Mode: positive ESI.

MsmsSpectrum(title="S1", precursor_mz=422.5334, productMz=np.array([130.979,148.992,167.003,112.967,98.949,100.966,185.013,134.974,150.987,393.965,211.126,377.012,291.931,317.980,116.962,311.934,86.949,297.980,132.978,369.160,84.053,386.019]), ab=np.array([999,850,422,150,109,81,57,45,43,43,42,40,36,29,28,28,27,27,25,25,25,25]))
Likely inorganic or metal-containing ion. Estimated probability 0.80. tR 4.3 min.

MsmsSpectrum(title="S2", precursor_mz=851.4009, productMz=np.array([437.188,438.192,299.247,300.251,439.195]), ab=np.array([999,258,159,41,33]), label=["C31H26NaO+","","","",""])
Tentative composition C48H60NaO12+. Estimated probability 0.79. tR 4.6 min.
Ranked candidates for C24H30O6 [2M+Na]+: Eplerenone, COC(=O)C1CC2=CC(=O)CCC2(C)C23OC2CC2(C)C(CCC24CCC(=O)O4)C13, p=0.30; not listed, p=0.70

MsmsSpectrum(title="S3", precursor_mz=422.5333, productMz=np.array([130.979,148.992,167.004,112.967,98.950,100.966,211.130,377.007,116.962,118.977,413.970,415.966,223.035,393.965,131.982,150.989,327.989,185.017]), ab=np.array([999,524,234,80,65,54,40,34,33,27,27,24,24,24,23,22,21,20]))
Likely inorganic or metal-containing ion. Estimated probability 0.80. tR 3.1 min.

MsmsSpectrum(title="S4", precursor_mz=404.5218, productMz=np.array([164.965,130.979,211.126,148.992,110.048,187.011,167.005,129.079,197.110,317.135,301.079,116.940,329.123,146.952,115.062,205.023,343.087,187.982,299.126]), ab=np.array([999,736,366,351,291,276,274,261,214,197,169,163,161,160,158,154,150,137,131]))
Likely inorganic or metal-containing ion. A better scan would help confirm this. Estimated probability 0.78. tR 3.5 min.

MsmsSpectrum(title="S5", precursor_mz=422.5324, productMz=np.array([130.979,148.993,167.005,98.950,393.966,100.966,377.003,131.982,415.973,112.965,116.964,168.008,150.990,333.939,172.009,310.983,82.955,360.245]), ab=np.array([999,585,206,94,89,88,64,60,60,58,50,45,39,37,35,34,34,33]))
Likely inorganic or metal-containing ion. Estimated probability 0.80. tR 5.1 min.

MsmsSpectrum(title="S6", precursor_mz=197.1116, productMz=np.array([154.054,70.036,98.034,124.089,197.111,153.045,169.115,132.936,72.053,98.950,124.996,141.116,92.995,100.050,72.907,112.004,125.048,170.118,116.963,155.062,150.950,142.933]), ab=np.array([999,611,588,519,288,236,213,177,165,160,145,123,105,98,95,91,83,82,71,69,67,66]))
No formula scored well. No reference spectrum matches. tR 3.9 min.

MsmsSpectrum(title="S7", precursor_mz=519.2585, productMz=np.array([519.258,307.098,251.032,363.168,517.370,419.226]), ab=np.array([999,68,65,57,44,27]), label=["C27H36N4NaO5+ (precursor)","","","C20H24N2NaO3+ loss of C7H12N2O2","","C19H32N4NaO5+ loss of C8H4"])
Tentative composition C27H36N4NaO5+. Another ion of the same compound would help confirm this. Estimated probability 0.69. tR 5.8 min.

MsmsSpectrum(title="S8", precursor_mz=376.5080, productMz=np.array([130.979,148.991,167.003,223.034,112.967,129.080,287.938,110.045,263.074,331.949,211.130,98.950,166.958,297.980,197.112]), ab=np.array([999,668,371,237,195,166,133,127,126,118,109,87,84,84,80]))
Likely inorganic or metal-containing ion. A better scan would help confirm this. Estimated probability 0.77. tR 3.1 min.

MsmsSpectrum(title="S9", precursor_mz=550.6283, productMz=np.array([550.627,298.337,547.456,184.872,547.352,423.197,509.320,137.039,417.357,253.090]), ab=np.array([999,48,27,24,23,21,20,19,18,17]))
Likely inorganic or metal-containing ion. A better scan would help confirm this. Estimated probability 0.68. tR 6.9 min.

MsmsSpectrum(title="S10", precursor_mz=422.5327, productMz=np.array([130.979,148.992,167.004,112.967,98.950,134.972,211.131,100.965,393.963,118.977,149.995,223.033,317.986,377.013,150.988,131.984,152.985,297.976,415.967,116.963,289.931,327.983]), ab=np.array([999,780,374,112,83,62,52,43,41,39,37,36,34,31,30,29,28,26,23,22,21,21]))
Likely inorganic or metal-containing ion. Estimated probability 0.80. tR 3.7 min.

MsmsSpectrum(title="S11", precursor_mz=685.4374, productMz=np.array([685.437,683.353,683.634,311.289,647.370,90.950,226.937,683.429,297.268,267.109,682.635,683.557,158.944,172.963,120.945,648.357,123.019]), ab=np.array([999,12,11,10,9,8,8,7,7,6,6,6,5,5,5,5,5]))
The ion is C42H63NaO4P+. Another ion of the same compound would help confirm this. tR 7.9 min.

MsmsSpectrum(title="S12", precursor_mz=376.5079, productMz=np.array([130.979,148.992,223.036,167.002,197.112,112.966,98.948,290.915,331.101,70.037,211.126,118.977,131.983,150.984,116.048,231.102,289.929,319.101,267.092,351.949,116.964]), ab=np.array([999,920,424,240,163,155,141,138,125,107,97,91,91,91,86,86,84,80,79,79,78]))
Likely inorganic or metal-containing ion. A better scan would help confirm this. Estimated probability 0.78. tR 3.7 min.

MsmsSpectrum(title="S13", precursor_mz=1058.6781, productMz=np.array([1058.677,299.248,1056.587]), ab=np.array([999,50,32]), label=["C53H93N7NaO13+ (precursor)","C20H31N2+",""])
Tentative composition C53H93N7NaO13+. A better scan would help confirm this. Estimated probability 0.68. tR 6.3 min.
Ranked candidates for C53H93N7O13 [M+Na]+: Surfactin C, CC(C)CCCCCCCCCC1CC(O)=NC(CCC(=O)O)C(O)=NC(CC(C)C)C(O)=NC(CC(C)C)C(O)=NC(C(C)C)C(O)=NC(CC(=O)O)C(O)=NC(CC(C)C)C(O)=NC(CC(C)C)C(=O)O1, p=0.11; not listed, p=0.89

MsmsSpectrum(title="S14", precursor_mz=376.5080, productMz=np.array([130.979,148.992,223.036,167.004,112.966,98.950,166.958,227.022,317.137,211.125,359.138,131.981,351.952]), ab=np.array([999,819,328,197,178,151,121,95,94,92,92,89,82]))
Likely inorganic or metal-containing ion. Estimated probability 0.80. tR 4.3 min.

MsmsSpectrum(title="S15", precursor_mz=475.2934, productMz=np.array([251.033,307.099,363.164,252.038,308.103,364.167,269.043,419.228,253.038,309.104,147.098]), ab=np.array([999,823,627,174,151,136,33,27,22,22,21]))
Tentative composition C26H35N8O+. Another ion of the same compound would help confirm this. Some main peaks are unassigned, so the spectrum may be mixed. tR 5.7 min.

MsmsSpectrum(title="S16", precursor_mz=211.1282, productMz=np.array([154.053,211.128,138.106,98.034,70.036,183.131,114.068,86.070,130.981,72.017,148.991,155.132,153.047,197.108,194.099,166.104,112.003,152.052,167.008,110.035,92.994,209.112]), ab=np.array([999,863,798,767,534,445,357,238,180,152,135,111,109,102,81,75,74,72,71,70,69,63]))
No formula scored well. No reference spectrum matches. tR 3.7 min.

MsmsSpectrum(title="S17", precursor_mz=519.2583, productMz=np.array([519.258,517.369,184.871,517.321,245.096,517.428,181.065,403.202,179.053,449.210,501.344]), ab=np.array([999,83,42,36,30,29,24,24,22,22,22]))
Tentative composition C27H34F3N4O3+. A better scan would help confirm this. tR 7.5 min.

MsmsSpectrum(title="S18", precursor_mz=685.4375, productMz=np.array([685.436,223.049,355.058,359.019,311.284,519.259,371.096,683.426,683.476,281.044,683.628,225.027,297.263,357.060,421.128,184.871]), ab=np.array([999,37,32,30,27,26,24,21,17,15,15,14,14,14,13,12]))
The ion is C42H63NaO4P+. Another ion of the same compound would help confirm this. tR 6.9 min.

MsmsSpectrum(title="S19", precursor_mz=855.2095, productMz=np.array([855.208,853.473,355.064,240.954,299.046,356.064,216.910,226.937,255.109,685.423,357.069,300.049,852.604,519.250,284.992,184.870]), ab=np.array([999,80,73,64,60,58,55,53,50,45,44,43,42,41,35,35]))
Tentative composition C42H40NaO18+. A better scan would help confirm this. tR 7.6 min.

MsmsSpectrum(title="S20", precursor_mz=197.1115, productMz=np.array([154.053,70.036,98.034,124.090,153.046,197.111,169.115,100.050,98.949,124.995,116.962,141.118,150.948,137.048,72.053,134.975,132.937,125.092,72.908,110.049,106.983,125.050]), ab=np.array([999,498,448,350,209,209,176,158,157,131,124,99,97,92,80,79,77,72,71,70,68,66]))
No formula scored well. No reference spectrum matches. tR 3.3 min.

MsmsSpectrum(title="S21", precursor_mz=559.1304, productMz=np.array([559.129,301.207,357.060,358.056,356.062,207.016]), ab=np.array([999,67,42,35,29,27]), label=["C26H25ClN6NaO3S+ (precursor)","","","","C18H15ClN3OS+",""])
Tentative composition C26H25ClN6NaO3S+. A better scan would help confirm this. Estimated probability 0.69. tR 6.2 min.
Ranked candidates for C26H25ClN6O3S [M+Na]+: N#CCCN(C1CCCC1)S(=O)(=O)c1ccc(Nc2ncc3c(n2)-c2ccc(Cl)cc2NC(=O)C3)cc1, p=0.08; [C-]#[N+]CCN(C1CCCC1)S(=O)(=O)c1ccc(Nc2ncc3c(n2)-c2ccc(Cl)cc2NC(=O)C3)cc1, p=0.03; not listed, p=0.89

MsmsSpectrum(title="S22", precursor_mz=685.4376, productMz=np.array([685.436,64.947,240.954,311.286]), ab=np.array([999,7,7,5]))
Tentative composition C37H67O7P2+. A better scan would help confirm this. tR 7.3 min.

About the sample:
Source given for the study: Skin microbe isolates
Mass spectrometer: impact HD
Material: culture extract of skin isolate
Medium: TSB
Setting: human skin isolate
Extract: SPE HLB, 100% MeOH elution
Study: Human Skin Microbiome Isolates
Repository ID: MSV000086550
